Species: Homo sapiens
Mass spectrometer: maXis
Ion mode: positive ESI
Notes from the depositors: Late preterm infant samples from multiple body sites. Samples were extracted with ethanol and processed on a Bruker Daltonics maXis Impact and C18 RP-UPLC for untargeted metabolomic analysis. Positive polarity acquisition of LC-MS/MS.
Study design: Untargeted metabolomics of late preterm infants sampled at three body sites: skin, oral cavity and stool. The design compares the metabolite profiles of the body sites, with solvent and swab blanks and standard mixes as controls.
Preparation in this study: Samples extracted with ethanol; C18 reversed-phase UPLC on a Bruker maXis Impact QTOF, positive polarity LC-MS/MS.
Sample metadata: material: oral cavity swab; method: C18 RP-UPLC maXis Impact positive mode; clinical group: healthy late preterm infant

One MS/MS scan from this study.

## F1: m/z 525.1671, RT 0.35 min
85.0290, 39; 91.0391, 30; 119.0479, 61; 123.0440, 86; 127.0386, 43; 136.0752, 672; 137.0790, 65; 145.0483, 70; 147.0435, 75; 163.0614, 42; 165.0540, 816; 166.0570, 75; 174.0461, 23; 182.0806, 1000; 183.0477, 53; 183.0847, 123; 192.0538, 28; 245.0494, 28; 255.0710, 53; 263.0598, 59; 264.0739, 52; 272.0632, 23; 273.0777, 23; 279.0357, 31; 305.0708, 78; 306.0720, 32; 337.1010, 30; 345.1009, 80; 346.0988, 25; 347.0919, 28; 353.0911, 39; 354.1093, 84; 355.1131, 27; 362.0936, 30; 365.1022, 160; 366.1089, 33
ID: By mass alone: 123.0440 C7H7O2+. Tentative formulas, best first: C27H29N2O7S+ 0.11.
